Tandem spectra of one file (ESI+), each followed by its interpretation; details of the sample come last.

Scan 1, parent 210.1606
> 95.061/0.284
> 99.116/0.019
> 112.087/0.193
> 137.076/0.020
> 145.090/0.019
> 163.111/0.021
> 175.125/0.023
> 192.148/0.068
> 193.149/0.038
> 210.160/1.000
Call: [M+H]+ of C11H19N3O; a weak lead is N-[2-(1H-imidazol-5-yl)ethyl]hexanamide, CCCCCC(=O)NCCc1cnc[nH]1 or something close to it. A better scan would help confirm this. Elutes at 1.9 min.
Possible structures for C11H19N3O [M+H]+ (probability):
  N-[2-(1H-imidazol-5-yl)ethyl]hexanamide, CCCCCC(=O)NCCc1cnc[nH]1, p=18%
  N-[2-(1H-imidazol-5-yl)ethyl]-4-methylpentanamide, CC(C)CCC(=O)NCCc1cnc[nH]1 (in silico), p=3%
  none of these, p=79%
Fragment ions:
  95.061 C5H7N2+
  99.116 C7H15+
  112.087 C5H10N3+ (C6H10O lost)
  210.160 C11H20N3O+ precursor

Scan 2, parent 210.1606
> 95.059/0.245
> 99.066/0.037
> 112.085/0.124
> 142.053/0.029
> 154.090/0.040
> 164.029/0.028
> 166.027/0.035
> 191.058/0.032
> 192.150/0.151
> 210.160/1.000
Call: Likely formula C11H19N3O ([M+H]+, ion C11H20N3O+). Elutes at 2.0 min.

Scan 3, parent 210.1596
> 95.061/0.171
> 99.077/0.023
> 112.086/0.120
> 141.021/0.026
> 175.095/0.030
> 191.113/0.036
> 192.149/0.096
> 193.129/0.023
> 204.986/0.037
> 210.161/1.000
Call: Losses from the precursor: H2O to 192.149. Low-mass fragments fit 95.061 C5H7N2+. Elutes at 2.0 min.

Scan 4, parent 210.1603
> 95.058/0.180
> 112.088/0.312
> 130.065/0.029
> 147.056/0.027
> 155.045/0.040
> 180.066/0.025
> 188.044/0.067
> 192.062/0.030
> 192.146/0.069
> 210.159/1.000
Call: Ion formula probably C11H20N3O+. A better scan would help confirm this. Elutes at 2.0 min.

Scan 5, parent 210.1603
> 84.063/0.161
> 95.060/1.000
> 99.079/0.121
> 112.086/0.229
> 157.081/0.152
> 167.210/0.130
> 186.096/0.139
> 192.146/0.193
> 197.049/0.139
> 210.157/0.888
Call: Low-mass fragments fit 95.060 C5H7N2+. Ranked ion formulas (unconfirmed): C11H20N3O+, score 0.18. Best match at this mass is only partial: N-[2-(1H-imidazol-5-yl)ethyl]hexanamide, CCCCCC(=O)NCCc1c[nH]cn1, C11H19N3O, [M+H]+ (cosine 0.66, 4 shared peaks). Elutes at 2.0 min.

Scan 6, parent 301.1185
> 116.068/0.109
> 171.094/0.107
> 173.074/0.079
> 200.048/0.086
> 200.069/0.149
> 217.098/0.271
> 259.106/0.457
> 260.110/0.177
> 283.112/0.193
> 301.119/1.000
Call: Ion formula probably C16H17N2O4+. Elutes at 2.0 min.

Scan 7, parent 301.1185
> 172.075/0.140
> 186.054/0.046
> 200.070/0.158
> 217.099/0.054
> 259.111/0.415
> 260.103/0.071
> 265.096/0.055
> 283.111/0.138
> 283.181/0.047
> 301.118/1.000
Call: Ion formula probably C16H17N2O4+. Elutes at 2.0 min.

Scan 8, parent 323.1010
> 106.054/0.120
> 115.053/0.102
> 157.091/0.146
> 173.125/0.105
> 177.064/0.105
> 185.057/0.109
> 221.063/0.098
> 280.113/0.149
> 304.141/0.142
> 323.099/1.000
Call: Ion formula probably C16H16N2NaO4+. Another ion of the same compound would help confirm this. Elutes at 2.0 min.

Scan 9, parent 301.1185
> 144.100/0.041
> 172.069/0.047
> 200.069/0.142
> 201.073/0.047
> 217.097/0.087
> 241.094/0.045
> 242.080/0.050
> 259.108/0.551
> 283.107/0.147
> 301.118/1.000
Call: Likely formula C16H16N2O4 ([M+H]+, ion C16H17N2O4+). Elutes at 2.1 min.
Possible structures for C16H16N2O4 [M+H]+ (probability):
  CC(=O)Nc1ccc(O)c(-c2cc(NC(C)=O)ccc2O)c1, p=39%
  CC(=O)Nc1ccc(-c2ccc(NC(C)=O)c(O)c2)cc1O, p=7%
  CC(=O)Nc1ccc(-c2ccc(NC(C)=O)c(O)c2)c(O)c1 (in silico), p=4%
  none of these, p=50%
Fragment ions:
  200.069 C12H10NO2+
  217.097 C12H13N2O2+ (C4H4O2 lost)
  242.080 C14H12NO3+ (C2H5NO lost)
  259.108 C14H15N2O3+ (C2H2O lost)
  283.107 C16H15N2O3+ (H2O lost)
  301.118 C16H17N2O4+ precursor

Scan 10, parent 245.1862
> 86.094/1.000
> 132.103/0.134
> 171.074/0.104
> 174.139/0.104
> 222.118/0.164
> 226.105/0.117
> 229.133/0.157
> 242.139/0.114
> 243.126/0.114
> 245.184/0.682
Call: Ion formula C12H25N2O3+; adduct and structure open. A better scan would help confirm this. Some main peaks are unassigned, so the spectrum may be mixed. Elutes at 2.1 min.

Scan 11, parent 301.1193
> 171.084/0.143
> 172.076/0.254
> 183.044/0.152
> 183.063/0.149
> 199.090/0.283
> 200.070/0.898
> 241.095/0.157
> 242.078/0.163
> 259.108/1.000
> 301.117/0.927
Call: Ion formula probably C16H17N2O4+. A better scan would help confirm this. Elutes at 2.1 min.
Possible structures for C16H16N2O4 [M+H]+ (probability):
  CC(=O)Nc1ccc(O)c(-c2cc(NC(C)=O)ccc2O)c1, p=32%
  CC(=O)Nc1ccc(-c2ccc(NC(C)=O)c(O)c2)cc1O, p=3%
  none of these, p=65%
Fragment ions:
  172.076 C11H10NO+
  183.044 C12H7O2+
  200.070 C12H10NO2+
  259.108 C14H15N2O3+ (C2H2O lost)
  301.117 C16H17N2O4+ precursor

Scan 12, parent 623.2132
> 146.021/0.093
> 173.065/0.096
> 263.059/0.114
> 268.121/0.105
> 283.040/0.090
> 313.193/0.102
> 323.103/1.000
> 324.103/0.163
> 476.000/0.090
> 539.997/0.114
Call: Ion formula probably C32H32N4NaO8+. Another ion of the same compound would help confirm this. Elutes at 2.1 min.
Fragment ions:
  146.021 C6H5NNaO2+
  263.059 C5H12N4NaO7+
  323.103 C21H16NaO2+

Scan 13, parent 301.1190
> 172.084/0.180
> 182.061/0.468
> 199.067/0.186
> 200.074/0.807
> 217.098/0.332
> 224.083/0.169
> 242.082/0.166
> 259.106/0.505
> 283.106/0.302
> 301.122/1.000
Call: Unknown. Elutes at 2.1 min.

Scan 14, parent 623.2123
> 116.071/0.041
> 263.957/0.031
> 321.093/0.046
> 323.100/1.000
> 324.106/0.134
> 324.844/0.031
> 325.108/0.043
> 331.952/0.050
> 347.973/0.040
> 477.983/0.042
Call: Ion formula probably C32H32N4NaO8+. Another ion of the same compound would help confirm this. Elutes at 2.1 min.
Fragment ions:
  116.071 C5H10NO2+
  321.093 C14H18NaO7+
  323.100 C16H16N2NaO4+

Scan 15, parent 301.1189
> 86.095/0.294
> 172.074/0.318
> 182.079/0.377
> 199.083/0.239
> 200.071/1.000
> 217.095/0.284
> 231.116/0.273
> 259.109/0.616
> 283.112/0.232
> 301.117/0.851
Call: Ion formula probably C16H17N2O4+. A better scan would help confirm this. Elutes at 2.1 min.

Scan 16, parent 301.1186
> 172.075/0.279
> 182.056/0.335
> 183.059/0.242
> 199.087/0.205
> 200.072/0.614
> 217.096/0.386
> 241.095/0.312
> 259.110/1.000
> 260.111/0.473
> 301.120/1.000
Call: Losses from the precursor: C5H7NO3 to 172.075. Elutes at 2.1 min.

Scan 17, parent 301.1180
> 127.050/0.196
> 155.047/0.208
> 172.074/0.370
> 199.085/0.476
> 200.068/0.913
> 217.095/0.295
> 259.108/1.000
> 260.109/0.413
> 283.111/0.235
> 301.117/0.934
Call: Ion formula probably C16H17N2O4+. Elutes at 2.1 min.

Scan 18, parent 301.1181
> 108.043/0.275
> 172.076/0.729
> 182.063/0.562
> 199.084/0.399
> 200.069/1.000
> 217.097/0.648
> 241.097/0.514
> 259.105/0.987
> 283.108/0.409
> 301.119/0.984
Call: Ion formula C16H17N2O4+; adduct and structure open. A better scan would help confirm this. Elutes at 2.1 min.

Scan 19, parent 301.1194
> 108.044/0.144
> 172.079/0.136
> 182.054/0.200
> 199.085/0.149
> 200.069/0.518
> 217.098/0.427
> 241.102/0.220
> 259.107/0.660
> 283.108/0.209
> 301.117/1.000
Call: Ion formula C16H17N2O4+; adduct and structure open. A better scan would help confirm this. Elutes at 2.1 min.

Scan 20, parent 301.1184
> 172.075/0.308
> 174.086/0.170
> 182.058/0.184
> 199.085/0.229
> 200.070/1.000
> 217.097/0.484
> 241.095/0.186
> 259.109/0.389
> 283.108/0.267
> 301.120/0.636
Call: Losses from the precursor: H2O to 283.108, C5H7NO3 to 172.075. Elutes at 2.2 min.

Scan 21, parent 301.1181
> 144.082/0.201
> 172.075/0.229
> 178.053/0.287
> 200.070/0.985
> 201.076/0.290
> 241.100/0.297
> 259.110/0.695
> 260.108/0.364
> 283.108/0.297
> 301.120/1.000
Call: Losses from the precursor: C5H7NO3 to 172.075. Elutes at 2.2 min.

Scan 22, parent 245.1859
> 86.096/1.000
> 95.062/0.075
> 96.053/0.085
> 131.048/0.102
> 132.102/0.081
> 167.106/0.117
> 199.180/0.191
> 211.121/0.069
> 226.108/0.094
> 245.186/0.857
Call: [M+H]+ of C12H24N2O3; a weak lead is H-Leu-Ile-OH, CCC(C)C(NC(=O)C(N)CC(C)C)C(=O)O or something close to it. Class: Carboxylic acids and derivatives. Elutes at 2.2 min.
Possible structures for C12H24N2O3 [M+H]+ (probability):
  Leucylleucine, CC(C)CC(N)C(=O)NC(CC(C)C)C(=O)O, p=26%
  H-Leu-Ile-OH, CCC(C)C(NC(=O)C(N)CC(C)C)C(=O)O, p=12%
  H-Ile-Leu-OH, CCC(C)C(N)C(=O)NC(CC(C)C)C(=O)O, p=4%
  none of these, p=58%
Fragment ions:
  86.096 C5H12N+
  132.102 C6H14NO2+
  167.106 C10H15O2+ (C2H10N2O lost)
  199.180 C11H23N2O+ (CH2O2 lost)
  245.186 C12H25N2O3+ precursor

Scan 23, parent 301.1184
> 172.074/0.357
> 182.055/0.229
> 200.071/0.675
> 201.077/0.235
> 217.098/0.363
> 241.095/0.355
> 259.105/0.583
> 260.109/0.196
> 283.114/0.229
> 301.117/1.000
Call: Ion formula C16H17N2O4+; adduct and structure open. A better scan would help confirm this. Elutes at 2.2 min.

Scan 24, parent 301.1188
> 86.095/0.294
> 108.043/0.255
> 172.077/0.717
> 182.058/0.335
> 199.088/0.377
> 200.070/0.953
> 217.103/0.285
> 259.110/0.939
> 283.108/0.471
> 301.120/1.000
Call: Losses from the precursor: H2O to 283.108, C5H7NO3 to 172.077. Elutes at 2.2 min.

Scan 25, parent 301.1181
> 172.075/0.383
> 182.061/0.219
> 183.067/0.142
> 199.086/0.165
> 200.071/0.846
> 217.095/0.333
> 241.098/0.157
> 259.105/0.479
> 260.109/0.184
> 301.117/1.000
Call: Likely formula C16H16N2O4 ([M+H]+, ion C16H17N2O4+). A better scan would help confirm this. Elutes at 2.2 min.
Possible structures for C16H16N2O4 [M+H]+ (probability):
  CC(=O)Nc1ccc(O)c(-c2cc(NC(C)=O)ccc2O)c1, p=32%
  CC(=O)Nc1ccc(-c2ccc(NC(C)=O)c(O)c2)cc1O, p=3%
  none of these, p=65%
Fragment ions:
  172.075 C11H10NO+
  183.067 C12H9NO+•
  199.086 C12H11N2O+
  200.071 C12H10NO2+
  301.117 C16H17N2O4+ precursor

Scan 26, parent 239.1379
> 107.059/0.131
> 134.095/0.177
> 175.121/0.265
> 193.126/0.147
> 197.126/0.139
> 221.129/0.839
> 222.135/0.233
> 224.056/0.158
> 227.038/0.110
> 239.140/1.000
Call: Losses from the precursor: C2H2O to 197.126, CH2O2 + H2O to 175.121. Elutes at 2.2 min.

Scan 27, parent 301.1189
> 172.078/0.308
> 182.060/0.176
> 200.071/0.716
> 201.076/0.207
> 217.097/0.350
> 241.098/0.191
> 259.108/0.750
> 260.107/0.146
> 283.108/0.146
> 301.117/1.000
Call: Ion formula C16H17N2O4+; adduct and structure open. A better scan would help confirm this. Elutes at 2.2 min.

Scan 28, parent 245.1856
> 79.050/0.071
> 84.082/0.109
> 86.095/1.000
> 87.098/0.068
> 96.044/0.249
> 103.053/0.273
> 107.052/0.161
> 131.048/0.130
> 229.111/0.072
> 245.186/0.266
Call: [M+H]+ of C12H24N2O3; a weak lead is H-Leu-Ile-OH, CCC(C)C(NC(=O)C(N)CC(C)C)C(=O)O or something close to it. Class: Carboxylic acids and derivatives. Elutes at 2.2 min.
Possible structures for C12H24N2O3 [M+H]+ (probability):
  Leucylleucine, CC(C)CC(N)C(=O)NC(CC(C)C)C(=O)O, p=26%
  H-Leu-Ile-OH, CCC(C)C(NC(=O)C(N)CC(C)C)C(=O)O, p=9%
  none of these, p=65%
Fragment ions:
  86.095 C5H12N+
  96.044 C5H6NO+
  103.053 C8H7+
  131.048 C9H7O+
  245.186 C12H25N2O3+ precursor

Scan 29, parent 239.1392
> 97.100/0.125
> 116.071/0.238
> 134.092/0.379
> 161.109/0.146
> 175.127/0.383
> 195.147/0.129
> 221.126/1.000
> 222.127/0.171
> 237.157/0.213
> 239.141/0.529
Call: Low-mass fragments fit 116.071 C5H10NO2+. Elutes at 2.2 min.

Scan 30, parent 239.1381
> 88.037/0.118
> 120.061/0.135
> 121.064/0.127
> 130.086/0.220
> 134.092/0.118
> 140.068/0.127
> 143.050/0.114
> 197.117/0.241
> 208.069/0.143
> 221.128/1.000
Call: Ion formula C12H19N2O3+; adduct and structure open. A better scan would help confirm this. Elutes at 2.3 min.
Fragment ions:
  121.064 C8H9O+
  130.086 C6H12NO2+
  197.117 C11H17O3+ (CH2N2 lost)
  221.128 C12H17N2O2+ (H2O lost)

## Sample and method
Organism: Homo sapiens
Acquired on: maXis
Study design: Fecal samples from a twin cohort were analysed by untargeted LC-MS to find non-invasive biomarkers of disease severity in non-alcoholic fatty liver disease. Healthy participants are compared with people with liver cirrhosis.
This injection: material: feces; clinical group: liver cirrhosis; extract: methanol-water (1:1); method: reverse phase C18, ESI positive, maXis II
Title: twin study
Tags: fecal, NAFLD, twins
